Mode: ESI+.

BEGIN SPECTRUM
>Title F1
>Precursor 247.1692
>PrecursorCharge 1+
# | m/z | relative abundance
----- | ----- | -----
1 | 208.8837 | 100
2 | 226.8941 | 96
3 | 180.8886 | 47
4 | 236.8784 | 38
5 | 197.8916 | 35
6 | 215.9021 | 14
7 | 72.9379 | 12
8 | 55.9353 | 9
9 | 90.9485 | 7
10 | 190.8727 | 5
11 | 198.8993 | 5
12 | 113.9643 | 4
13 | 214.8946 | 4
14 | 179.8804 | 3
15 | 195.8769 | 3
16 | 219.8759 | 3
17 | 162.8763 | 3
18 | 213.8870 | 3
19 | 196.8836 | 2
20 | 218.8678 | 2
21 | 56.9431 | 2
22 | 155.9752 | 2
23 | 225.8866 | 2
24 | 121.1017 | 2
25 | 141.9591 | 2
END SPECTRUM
Ion formula C16H23O2+; adduct and structure open. This scan alone may not settle the call. Much of the strong signal is not assigned to this ion. It comes off at 13 s.

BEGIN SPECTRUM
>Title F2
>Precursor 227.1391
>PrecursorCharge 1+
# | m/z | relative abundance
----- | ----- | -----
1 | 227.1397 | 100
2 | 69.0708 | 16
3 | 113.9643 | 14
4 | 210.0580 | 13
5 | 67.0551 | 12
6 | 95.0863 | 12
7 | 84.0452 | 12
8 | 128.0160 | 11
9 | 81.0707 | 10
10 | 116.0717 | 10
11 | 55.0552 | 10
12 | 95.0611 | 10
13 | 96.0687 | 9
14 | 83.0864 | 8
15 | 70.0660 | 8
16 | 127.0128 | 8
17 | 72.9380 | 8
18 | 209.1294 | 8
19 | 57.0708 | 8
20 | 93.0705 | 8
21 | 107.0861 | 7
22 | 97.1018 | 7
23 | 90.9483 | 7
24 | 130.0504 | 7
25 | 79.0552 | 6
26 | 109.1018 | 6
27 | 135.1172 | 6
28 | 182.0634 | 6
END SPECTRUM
Best ion formula, uncertain: C11H19N2O3+. It comes off at 40 s.
Peaks: 227.1397 precursor; 209.1294 C11H17N2O2+ (loss of H2O); 135.1172 C10H15+ (loss of CH4N2O3); 130.0504 C5H8NO3+ (loss of C6H11N); 116.0717 C5H10NO2+; 109.1018 C8H13+; 107.0861 C8H11+; 97.1018 C7H13+; 95.0863 C7H11+; 95.0611 C5H7N2+; 93.0705 C7H9+; 84.0452 C4H6NO+; 83.0864 C6H11+; 81.0707 C6H9+; 79.0552 C6H7+; 70.0660 C4H8N+; 69.0708 C5H9+; 67.0551 C5H7+; 57.0708 C4H9+; 55.0552 C4H7+
Structure candidates for C11H18N2O3 [M+H]+, most likely first: Amobarbital, CCC1(CCC(C)C)C(=O)N=C(O)NC1=O, p=0.35; pentobarbital, CCCC(C)C1(CC)C(=O)NC(=O)NC1=O, p=0.07; none of these, p=0.58

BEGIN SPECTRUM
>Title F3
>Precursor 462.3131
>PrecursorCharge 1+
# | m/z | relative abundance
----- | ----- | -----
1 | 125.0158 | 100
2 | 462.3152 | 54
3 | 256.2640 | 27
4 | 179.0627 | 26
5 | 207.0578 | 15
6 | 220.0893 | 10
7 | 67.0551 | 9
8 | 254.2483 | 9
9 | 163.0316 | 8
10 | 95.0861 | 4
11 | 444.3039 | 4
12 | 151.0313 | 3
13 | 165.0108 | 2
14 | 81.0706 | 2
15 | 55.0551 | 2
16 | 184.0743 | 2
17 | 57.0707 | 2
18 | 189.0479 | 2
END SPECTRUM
Small ions: 67.0551 C5H7+. Tentative formulas, best first: C27H45NO3P+, score 0.38. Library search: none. It comes off at 210 s.

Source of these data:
Species: Mus musculus
MS platform: Q Exactive Plus
Run details: latitude and longitude as deposited: 35.19 N, 97.44 W; treatment: influenza A virus infection; material: lung tissue; extract: methanol-water then dichloromethane-methanol; health: influenza; method: C8 reverse phase, positive polarity, ddMS2, Q Exactive Plus
Title: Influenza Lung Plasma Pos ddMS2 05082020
